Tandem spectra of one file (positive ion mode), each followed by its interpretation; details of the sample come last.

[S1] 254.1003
{"mz": [57.070, 81.070, 95.086, 109.101, 140.034, 152.071, 166.086, 189.091, 191.107, 194.082, 198.113, 212.128, 235.094, 254.099], "intensity": [73, 104, 124, 71, 71, 93, 97, 81, 99, 154, 72, 194, 79, 1000], "annotation": ["C4H9+ loss of C6H8NNaO5", "C6H9+ loss of C4H8NNaO5", "C7H11+ loss of C3H6NNaO5", "C8H13+ loss of C2H4NNaO5", "C6H6NO3+ loss of C4H11NaO2", "C8H10NO2+ loss of C2H7NaO3", "C9H12NO2+ loss of CH5NaO3", "", "", "C10H12NO3+ loss of H5NaO2", "", "", "", "C10H17NNaO5+ precursor"]}
Annotation: Tentative composition C10H17NNaO5+. Another ion of the same compound would help confirm this. (p = 0.74). RT = 0.8 min

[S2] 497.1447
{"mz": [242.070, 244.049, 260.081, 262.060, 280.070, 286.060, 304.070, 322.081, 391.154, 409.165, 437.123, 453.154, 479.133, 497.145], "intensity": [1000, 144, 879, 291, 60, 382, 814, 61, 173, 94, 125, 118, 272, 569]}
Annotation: Neutral losses: H2O to 479.133, CO2 to 453.154, C2H4O2 to 437.123. RT = 2.0 min

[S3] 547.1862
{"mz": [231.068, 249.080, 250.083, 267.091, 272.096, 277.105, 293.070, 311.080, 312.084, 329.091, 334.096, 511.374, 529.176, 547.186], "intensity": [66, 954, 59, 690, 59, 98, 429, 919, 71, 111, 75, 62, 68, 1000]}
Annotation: Tentative formulas, best first: C25H31N4O8S+ (97% of fragment height). RT = 2.9 min

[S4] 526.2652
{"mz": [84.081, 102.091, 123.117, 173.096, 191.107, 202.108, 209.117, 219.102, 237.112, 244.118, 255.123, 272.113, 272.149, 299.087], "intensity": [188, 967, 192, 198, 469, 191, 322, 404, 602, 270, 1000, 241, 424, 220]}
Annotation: Tentative formulas, best first: C26H40NO10+ (89% of fragment height); C27H44NO5S2+ (97% of fragment height). If C26H40NO10+: peaks explained: 272.149 C13H22NO5+, 272.113 C12H18NO6+, 255.123 C13H19O5+, 244.118 C11H18NO5+, 237.112 C13H17O4+, 219.102 C13H15O3+, 209.117 C12H17O3+, 202.108 C9H16NO4+, 191.107 C12H15O2+, 173.096 C12H13O+, 123.117 C9H15+. RT = 2.9 min

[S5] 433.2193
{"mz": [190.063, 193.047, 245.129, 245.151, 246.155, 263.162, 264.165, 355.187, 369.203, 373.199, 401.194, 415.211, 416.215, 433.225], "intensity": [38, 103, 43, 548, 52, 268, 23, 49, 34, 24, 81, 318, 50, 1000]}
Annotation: Tentative formulas, best first: C22H34NaO7+ (75% of fragment height). Top candidate: [M+Na]+ of C22H34O7. If C22H34NaO7+: peaks explained: 415.211 C22H32NaO6+, 401.194 C21H30NaO6+, 373.199 C20H30NaO5+, 369.203 C21H30NaO4+, 355.187 C20H28NaO4+, 263.162 C14H24NaO3+, 245.151 C14H22NaO2+, 193.047 C8H10NaO4+. Neutral losses: CH4O to 401.194. RT = 3.0 min

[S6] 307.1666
{"mz": [116.107, 123.117, 136.076, 138.091, 152.071, 164.071, 170.081, 182.081, 200.146, 202.107, 218.081, 247.101, 262.058, 289.150], "intensity": [146, 112, 80, 373, 185, 1000, 78, 314, 225, 80, 110, 85, 84, 93], "annotation": ["C6H14NO+ loss of C10H9NO3", "C9H15+ loss of C7H8N2O4", "C8H10NO+ loss of C8H13NO3", "C8H12NO+ loss of C8H11NO3", "C8H10NO2+ loss of C8H13NO2", "C9H10NO2+ loss of C7H13NO2", "C8H12NO3+ loss of C8H11NO", "C9H12NO3+ loss of C7H11NO", "", "C9H16NO4+ loss of C7H7N", "C12H12NO3+ loss of C4H11NO", "", "", ""]}
Annotation: Tentative composition C16H23N2O4+. This scan alone may not settle the call. (p = 0.64). RT = 3.2 min

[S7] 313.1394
{"mz": [86.098, 154.086, 165.055, 193.013, 208.097, 210.040, 211.024, 240.986, 250.107, 251.110, 278.103, 278.138, 296.114, 296.148], "intensity": [331, 104, 76, 109, 85, 93, 159, 77, 1000, 89, 751, 132, 718, 115], "annotation": ["", "C8H12NO2+ loss of C6H9NO4", "C9H9O3+ loss of C5H12N2O3", "", "C11H14NO3+ loss of C3H7NO3", "C9H8NO5+ loss of C5H13NO", "C9H7O6+ loss of C5H14N2", "", "C13H16NO4+ loss of CH5NO2", "", "C14H16NO5+ loss of H2O + NH3", "", "C14H18NO6+ loss of NH3", ""]}
Annotation: Ion C14H21N2O6+, likely [M+NH4]+ of C14H17NO6; structure open. (p = 0.89). RT = 3.5 min

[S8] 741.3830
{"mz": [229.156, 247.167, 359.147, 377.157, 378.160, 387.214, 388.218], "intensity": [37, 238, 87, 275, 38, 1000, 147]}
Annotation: Tentative formulas, best first: C39H58NaO12+ (96% of fragment height). Top candidate: [M+Na]+ of C39H58O12. If C39H58NaO12+: fragment formulas: 387.214 C21H32NaO5+, 377.157 C18H26NaO7+, 359.147 C18H24NaO6+, 247.167 C14H24NaO2+. RT = 3.7 min

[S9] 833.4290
{"mz": [313.163, 331.174, 349.184, 401.193, 455.226, 456.229], "intensity": [50, 74, 197, 94, 1000, 173], "annotation": ["C14H26NaO6+", "C14H28NaO7+", "C14H30NaO8+", "C21H30NaO6+", "", ""]}
Annotation: Tentative composition C42H66NaO15+. (p = 0.51). RT = 4.2 min

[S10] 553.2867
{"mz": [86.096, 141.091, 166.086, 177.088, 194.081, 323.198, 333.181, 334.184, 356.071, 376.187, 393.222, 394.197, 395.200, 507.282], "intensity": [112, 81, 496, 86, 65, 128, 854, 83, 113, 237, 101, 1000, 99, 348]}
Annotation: Neutral losses: CH2O2 to 507.282. Fragments with one fitting formula: 141.091 C8H13O2+, 86.096 C5H12N+. RT = 4.5 min

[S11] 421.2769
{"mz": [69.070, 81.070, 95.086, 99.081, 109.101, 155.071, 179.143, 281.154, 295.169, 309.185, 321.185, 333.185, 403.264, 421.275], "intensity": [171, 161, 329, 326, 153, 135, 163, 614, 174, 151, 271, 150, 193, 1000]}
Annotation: Fragments with one fitting formula: 155.071 C8H11O3+, 109.101 C8H13+, 99.081 C6H11O+, 95.086 C7H11+, 81.070 C6H9+, 69.070 C5H9+. RT = 6.0 min

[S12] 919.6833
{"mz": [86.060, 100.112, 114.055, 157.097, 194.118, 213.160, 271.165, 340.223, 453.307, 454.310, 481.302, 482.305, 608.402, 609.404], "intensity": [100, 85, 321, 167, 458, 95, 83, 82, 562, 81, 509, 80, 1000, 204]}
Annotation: Fragments with one fitting formula: 157.097 C7H13N2O2+, 114.055 C5H8NO2+, 100.112 C6H14N+, 86.060 C4H8NO+. RT = 6.0 min

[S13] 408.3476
{"mz": [57.070, 69.070, 81.070, 83.086, 95.086, 108.081, 109.101, 137.096, 154.050, 155.054, 210.113, 211.116, 391.300, 408.347], "intensity": [23, 78, 38, 38, 30, 496, 28, 33, 57, 25, 38, 34, 29, 1000], "annotation": ["C4H9+", "C5H9+", "C6H9+", "C6H11+", "C7H11+", "C7H10N+", "C8H13+", "C9H13O+", "C7H8NO3+", "", "C11H16NO3+ loss of C14H30", "", "", "C25H46NO3+ precursor"]}
Annotation: Ion C25H46NO3+, likely [M+H]+ of C25H45NO3; structure open. (p = 0.71). RT = 6.6 min

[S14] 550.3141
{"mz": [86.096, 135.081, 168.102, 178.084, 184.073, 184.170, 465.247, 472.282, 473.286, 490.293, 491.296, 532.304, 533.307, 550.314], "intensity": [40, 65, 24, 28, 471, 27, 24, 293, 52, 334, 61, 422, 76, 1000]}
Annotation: Tentative formulas, best first: C31H45NNaO6+ (87% of fragment height). Neutral losses: H2O to 532.304, C2H4O2 to 490.293. Fragments with one fitting formula: 135.081 C9H11O+, 86.096 C5H12N+. RT = 7.1 min

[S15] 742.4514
{"mz": [67.054, 81.070, 95.086, 306.279, 307.283, 308.295, 319.152, 337.274, 338.277, 339.289, 600.507, 680.449, 698.460, 742.450], "intensity": [98, 120, 113, 1000, 363, 446, 478, 180, 107, 190, 124, 137, 363, 145], "annotation": ["C5H7+", "C6H9+", "C7H11+", "C20H36NO+", "", "C20H38NO+", "C16H24NaO5+", "C21H37O3+", "", "C21H39O3+", "", "C39H63NNaO7+ loss of CH2O3", "C39H65NNaO8+ loss of CO2", "C40H65NNaO10+ precursor"]}
Annotation: Tentative composition C40H65NNaO10+. Another ion of the same compound would help confirm this. (p = 0.85). RT = 8.6 min

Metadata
Organism or sample type: Alternaria
Instrument: Q Exactive
Material: fungal culture extract
Method: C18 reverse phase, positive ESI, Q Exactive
Time: 3 weeks
Extract: ethyl acetate
Title: Chemical and Genetic Fungal Diversity
Accession: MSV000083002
